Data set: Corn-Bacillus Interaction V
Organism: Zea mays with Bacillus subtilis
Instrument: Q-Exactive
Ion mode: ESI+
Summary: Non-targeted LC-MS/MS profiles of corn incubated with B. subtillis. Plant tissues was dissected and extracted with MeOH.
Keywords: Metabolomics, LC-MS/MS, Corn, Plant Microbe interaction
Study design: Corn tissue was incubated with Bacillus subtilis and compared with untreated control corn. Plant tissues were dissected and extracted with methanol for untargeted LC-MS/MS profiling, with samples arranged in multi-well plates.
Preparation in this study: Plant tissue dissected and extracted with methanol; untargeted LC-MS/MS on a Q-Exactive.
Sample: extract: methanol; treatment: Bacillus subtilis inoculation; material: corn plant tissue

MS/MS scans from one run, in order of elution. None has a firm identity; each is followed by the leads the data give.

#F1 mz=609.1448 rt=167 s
85.029 / 254
86.097 / 261
97.029 / 188
121.066 / 260
281.132 / 692 C22H17+
282.136 / 271
286.048 / 308
301.070 / 9999 C16H13O6+
302.073 / 1835
303.049 / 1897 C15H11O7+
313.119 / 204
443.188 / 316
507.089 / 208
ID: Likely formula C27H28O16 ([M+H]+, ion C27H29O16+). Estimated probability 0.89.

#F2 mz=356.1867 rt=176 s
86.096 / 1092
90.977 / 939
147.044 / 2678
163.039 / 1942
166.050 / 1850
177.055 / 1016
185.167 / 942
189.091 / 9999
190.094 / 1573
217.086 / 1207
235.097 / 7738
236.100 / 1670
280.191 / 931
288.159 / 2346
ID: By mass alone: 86.096 C5H12N+. Formula candidates: C21H26NO4+ (score 0.22, explains 67%). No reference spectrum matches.

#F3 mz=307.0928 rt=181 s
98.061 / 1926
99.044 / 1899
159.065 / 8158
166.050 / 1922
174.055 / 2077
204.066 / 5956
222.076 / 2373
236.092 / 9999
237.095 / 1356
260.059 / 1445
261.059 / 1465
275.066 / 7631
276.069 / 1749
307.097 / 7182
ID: Losses from the precursor: CH4O to 275.066. Formula candidates: C14H15N2O6+ (score 0.51, explains 64%). The first would be C14H14N2O6 as [M+H]+. Under C14H15N2O6+: fragment formulas: 275.066 C13H11N2O5+, 236.092 C12H14NO4+, 222.076 C11H12NO4+, 204.066 C11H10NO3+, 174.055 C10H8NO2+, 166.050 C8H8NO3+, 159.065 C7H11O4+, 99.044 C5H7O2+. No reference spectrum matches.

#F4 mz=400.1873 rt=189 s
111.045 / 321
129.056 / 262
138.057 / 830
140.068 / 1027
150.055 / 1206 C8H8NO2+
164.059 / 230
165.066 / 6220 C8H9N2O2+
166.071 / 322
235.122 / 342
235.144 / 9999 C13H19N2O2+
236.148 / 1684
250.941 / 305
265.143 / 250
400.185 / 2367 precursor
ID: Likely formula C21H25N3O5 ([M+H]+, ion C21H26N3O5+). Estimated probability 0.79.

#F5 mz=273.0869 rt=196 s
84.960 / 628
158.929 / 222
176.941 / 416
204.936 / 435
210.951 / 651
222.948 / 280
228.054 / 196
232.928 / 1571
243.053 / 533
243.076 / 9999 C13H11N2O3+ loss of CH2O
244.080 / 1706
250.938 / 672
255.080 / 161
260.059 / 285
ID: Tentative composition C14H13N2O4+. Estimated probability 0.61.

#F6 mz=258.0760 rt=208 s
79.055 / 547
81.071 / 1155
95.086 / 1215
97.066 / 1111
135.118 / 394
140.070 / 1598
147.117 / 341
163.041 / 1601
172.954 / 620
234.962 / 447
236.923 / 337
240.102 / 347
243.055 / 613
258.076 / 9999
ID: By mass alone: 81.071 C6H9+, 79.055 C6H7+. No confident formula. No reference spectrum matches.

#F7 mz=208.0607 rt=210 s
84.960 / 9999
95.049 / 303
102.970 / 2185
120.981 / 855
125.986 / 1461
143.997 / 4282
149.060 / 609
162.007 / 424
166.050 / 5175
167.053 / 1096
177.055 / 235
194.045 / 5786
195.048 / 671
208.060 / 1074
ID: Likely calcium adduct ion: CaC4H14N3O4+. Estimated probability 0.65.

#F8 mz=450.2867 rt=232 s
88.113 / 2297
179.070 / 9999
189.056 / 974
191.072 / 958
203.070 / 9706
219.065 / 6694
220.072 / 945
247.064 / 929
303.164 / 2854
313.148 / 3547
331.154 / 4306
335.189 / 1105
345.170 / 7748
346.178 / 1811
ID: No confident formula. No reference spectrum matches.

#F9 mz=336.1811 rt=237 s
81.071 / 810 C6H9+
88.113 / 421 C5H14N+
187.077 / 423
204.935 / 451
207.068 / 1080
232.932 / 1162
248.095 / 902
249.075 / 1598 C13H13O5+ loss of C5H13N
250.941 / 460
262.108 / 1538 C14H16NO4+ loss of C4H10O
290.177 / 713
292.191 / 1395 C17H26NO3+ loss of CO2
318.170 / 1478 C18H24NO4+ loss of H2O
336.180 / 9999 precursor
ID: Likely formula C18H25NO5 ([M+H]+, ion C18H26NO5+). A better scan would help confirm this. Estimated probability 0.76.

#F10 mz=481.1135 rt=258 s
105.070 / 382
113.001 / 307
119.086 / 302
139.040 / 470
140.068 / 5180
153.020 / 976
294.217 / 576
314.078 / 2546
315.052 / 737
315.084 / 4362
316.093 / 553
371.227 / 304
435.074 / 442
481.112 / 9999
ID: By mass alone: 119.086 C9H11+, 105.070 C8H9+. No confident formula. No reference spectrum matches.

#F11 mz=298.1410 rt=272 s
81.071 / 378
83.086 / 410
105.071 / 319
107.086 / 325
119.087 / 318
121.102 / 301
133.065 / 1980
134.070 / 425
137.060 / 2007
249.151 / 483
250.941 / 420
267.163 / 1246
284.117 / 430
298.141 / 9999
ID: By mass alone: 107.086 C8H11+, 83.086 C6H11+, 81.071 C6H9+. No confident formula. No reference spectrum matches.

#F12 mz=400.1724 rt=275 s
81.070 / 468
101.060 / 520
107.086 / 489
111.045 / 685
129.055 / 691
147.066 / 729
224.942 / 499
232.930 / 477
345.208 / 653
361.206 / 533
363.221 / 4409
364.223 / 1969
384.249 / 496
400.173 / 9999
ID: By mass alone: 147.066 C7H7N4+, 107.086 C8H11+, 101.060 C5H9O2+, 81.070 C6H9+. No confident formula. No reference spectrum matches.

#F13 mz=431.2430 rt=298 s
81.070 / 1307 C6H9+
83.049 / 1030 C5H7O+
93.070 / 648 C7H9+
95.086 / 733 C7H11+
107.049 / 644 C7H7O+
107.086 / 948 C8H11+
119.086 / 5273 C9H11+
135.080 / 2210 C9H11O+
140.068 / 9999
153.055 / 1882 C8H9O3+
159.117 / 648 C12H15+
189.091 / 626 C12H13O2+
207.105 / 776
413.232 / 1246 C25H33O5+ loss of H2O
ID: Likely formula C25H34O6 ([M+H]+, ion C25H35O6+). Estimated probability 0.90.

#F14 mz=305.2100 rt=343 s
81.070 / 1968 C6H9+
91.054 / 2230 C7H7+
93.070 / 2656 C7H9+
95.086 / 2199 C7H11+
105.071 / 960
107.086 / 1208 C8H11+
119.087 / 1123
125.096 / 9999 C8H13O+
126.101 / 935
145.103 / 1027
161.098 / 1153
193.125 / 953
275.204 / 1040
305.211 / 5322 precursor
ID: Tentative composition C19H29O3+. A better scan would help confirm this. Estimated probability 0.70.

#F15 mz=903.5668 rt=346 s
493.261 / 1975
503.244 / 6210
504.248 / 2710
521.256 / 3335
537.249 / 8886 C32H33N4O4+
538.255 / 9999 C29H36N3O7+
539.261 / 2986
565.244 / 4614 C33H33N4O5+
566.249 / 2210
607.255 / 3047 C35H35N4O6+
625.266 / 8432 C35H37N4O7+
626.269 / 3203
627.247 / 1957
903.566 / 3396 precursor
ID: Tentative composition C55H75N4O7+. A better scan would help confirm this. Estimated probability 0.72.
Candidates for C55H74N4O7 [M+H]+, with the chance of each: C=Cc1c(C)c2cc3nc(c4c5nc(cc6[nH]c(cc1[nH]2)c(C)c6CC)C(C)=C5C(=O)OC4(O)C(=O)OC)C(CCC(=O)OCC=C(C)CCCC(C)CCCC(C)CCCC(C)C)C3C, p=7% | CCC1=C(C)C2=NC1=CC1=C(C)C3=C(O)C(O)(C(=O)OC)C(=C4NC(=CC5=NC(=C2)C(C(C)=O)=C5C)C(C)C4CCC(=O)OCC=C(C)CCCC(C)CCCC(C)CCCC(C)C)C3=N1, p=4% | other, p=89%

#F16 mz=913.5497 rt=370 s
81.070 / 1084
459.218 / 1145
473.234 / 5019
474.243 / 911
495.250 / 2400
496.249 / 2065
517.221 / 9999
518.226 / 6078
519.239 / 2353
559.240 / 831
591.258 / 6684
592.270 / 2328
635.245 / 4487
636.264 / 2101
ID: By mass alone: 81.070 C6H9+. No confident formula. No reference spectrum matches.

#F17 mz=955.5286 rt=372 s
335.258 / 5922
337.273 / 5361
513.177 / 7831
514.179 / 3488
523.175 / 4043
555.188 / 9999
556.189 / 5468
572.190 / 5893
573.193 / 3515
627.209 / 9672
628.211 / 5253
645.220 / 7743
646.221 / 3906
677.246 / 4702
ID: No confident formula. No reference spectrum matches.
